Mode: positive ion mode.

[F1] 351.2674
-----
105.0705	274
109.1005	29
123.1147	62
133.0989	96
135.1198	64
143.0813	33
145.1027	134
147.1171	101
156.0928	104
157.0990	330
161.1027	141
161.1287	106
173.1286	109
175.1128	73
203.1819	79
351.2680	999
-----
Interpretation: By mass alone: 147.1171 C11H15+, 143.0813 C6H11N2O2+, 105.0705 C8H9+. tR 275 s.

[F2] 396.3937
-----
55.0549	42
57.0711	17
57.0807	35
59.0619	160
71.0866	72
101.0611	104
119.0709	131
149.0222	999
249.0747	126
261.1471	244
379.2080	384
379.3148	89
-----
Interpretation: By mass alone: 119.0709 C5H11O3+, 71.0866 C5H11+. tR 276 s.

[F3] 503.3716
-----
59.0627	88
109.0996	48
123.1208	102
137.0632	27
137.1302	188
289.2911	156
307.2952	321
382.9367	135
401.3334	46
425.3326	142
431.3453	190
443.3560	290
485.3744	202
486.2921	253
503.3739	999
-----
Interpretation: Tentative composition C31H51O5+. A better scan would help confirm this. tR 281 s.

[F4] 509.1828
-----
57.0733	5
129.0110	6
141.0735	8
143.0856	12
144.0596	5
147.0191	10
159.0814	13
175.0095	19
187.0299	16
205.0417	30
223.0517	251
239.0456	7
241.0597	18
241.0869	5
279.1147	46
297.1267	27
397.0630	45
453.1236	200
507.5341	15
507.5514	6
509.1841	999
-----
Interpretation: Likely metal adduct ion. (p = 0.66). tR 285 s.

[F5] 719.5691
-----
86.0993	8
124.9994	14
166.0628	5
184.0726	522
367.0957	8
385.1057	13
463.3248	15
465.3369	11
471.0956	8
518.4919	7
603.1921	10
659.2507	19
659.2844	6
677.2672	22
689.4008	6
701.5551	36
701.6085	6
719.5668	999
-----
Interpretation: C39H80N2O7P+; most likely C39H79N2O7P as [M+H]+. No structure assigned. (p = 0.88). tR 287 s.
Annotated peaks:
m/z 184.0726 C5H15NO4P+
m/z 701.5551 C39H78N2O6P+
m/z 719.5668 C39H80N2O7P+ precursor

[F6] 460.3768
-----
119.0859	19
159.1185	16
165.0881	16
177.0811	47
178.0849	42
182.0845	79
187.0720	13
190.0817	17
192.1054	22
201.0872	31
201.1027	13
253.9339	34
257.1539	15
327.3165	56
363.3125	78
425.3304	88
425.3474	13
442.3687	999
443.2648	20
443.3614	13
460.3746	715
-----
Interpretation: Formula candidates: C29H50NO3+ (40% of fragment height). The first would be C29H49NO3 as [M+H]+. Losses from the precursor: H2O to 442.3687. tR 296 s.

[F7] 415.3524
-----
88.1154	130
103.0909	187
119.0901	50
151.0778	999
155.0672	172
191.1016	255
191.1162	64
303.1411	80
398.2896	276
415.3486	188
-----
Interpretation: Tentative composition C28H47O2+. A better scan would help confirm this. tR 301 s.

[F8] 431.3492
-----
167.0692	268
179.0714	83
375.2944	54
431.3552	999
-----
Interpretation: Tentative composition C28H47O3+. A better scan would help confirm this. (p = 0.79). tR 301 s.
Annotated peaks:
m/z 167.0692 C9H11O3+
m/z 179.0714 C10H11O3+
m/z 431.3552 C28H47O3+ precursor

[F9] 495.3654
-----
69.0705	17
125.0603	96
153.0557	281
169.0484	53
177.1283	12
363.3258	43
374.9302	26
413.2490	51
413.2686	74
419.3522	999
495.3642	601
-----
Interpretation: Formula candidates: C29H51O6+ (79% of fragment height). The first would be C29H50O6 as [M+H]+. If C29H51O6+: main product ions: 419.3522 C27H47O3+, 363.3258 C24H43O2+, 169.0484 C8H9O4+, 153.0557 C8H9O3+, 125.0603 C7H9O2+. tR 302 s.

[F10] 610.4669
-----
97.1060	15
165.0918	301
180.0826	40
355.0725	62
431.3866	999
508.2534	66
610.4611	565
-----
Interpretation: Formula candidates: C35H64NO7+ (65% of fragment height). tR 302 s.

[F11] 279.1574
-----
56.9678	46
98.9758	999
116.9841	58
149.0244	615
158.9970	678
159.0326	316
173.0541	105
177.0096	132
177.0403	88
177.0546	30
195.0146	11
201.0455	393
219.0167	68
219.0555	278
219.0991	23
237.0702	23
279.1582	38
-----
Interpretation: Reads as calcium adduct ion (CaC10H27N2O4+). (p = 0.73). tR 306 s.

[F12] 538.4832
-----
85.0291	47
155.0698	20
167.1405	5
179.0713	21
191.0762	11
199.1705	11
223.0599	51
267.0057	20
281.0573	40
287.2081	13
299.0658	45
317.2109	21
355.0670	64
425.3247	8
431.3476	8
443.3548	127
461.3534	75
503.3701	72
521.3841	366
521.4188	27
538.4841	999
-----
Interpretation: Likely siloxane background ion. A better scan would help confirm this. (p = 0.93). tR 307 s.

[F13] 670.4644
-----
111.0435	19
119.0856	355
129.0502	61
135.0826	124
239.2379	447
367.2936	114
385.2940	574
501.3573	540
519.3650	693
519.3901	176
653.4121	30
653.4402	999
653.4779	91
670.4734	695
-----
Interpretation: Tentative composition C40H64NO7+. (p = 0.62). tR 308 s.
Annotated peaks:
m/z 119.0856 C9H11+
m/z 239.2379 C16H31O+
m/z 385.2940 C22H41O5+
m/z 501.3573 C31H49O5+
m/z 519.3650 C31H51O6+
m/z 519.3901 C31H53NO5+•
m/z 653.4402 C40H61O7+
m/z 670.4734 C40H64NO7+ precursor

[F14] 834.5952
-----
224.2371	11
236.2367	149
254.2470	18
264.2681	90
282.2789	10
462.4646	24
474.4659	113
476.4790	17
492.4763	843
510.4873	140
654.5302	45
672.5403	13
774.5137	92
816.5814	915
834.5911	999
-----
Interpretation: Tentatively the lipid Hex2Cer 32:1;O2 (C44H83NO13, [M+H]+). (p = 0.57). tR 313 s.
Annotated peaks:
m/z 236.2367 C16H30N+
m/z 264.2681 C18H34N+
m/z 474.4659 C32H60NO+
m/z 492.4763 C32H62NO2+
m/z 510.4873 C32H64NO3+
m/z 654.5302 C38H72NO7+
m/z 774.5137 C41H74O13+•
m/z 816.5814 C44H82NO12+
m/z 834.5911 C44H84NO13+ precursor

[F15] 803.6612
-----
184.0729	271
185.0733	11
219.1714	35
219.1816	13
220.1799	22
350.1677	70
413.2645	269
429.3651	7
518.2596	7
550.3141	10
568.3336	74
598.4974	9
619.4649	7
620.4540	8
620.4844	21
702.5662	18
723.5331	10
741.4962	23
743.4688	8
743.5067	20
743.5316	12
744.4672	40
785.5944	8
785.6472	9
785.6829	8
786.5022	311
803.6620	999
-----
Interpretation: Tentative composition C45H92N2O7P+. tR 325 s.

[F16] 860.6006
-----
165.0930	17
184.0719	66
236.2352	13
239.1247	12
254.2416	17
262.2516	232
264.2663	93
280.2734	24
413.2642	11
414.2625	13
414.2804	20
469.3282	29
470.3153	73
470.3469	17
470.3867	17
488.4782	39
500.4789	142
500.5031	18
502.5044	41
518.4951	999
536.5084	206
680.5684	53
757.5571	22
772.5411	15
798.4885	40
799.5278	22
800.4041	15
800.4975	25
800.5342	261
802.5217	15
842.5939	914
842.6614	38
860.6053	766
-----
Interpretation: Tentatively the lipid Hex2Cer 34:2;O2 (C46H85NO13, [M+H]+). (p = 0.80). tR 326 s.
Annotated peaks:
m/z 262.2516 C18H32N+
m/z 518.4951 C34H64NO2+
m/z 680.5684 C37H78NO9+
m/z 800.5342 C43H76O13+•
m/z 842.5939 C46H84NO12+
m/z 860.6053 C46H86NO13+ precursor

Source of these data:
Organism: Homo sapiens
Time: visit 3
Material: plasma
Clinical group: metabolic syndrome
Dataset: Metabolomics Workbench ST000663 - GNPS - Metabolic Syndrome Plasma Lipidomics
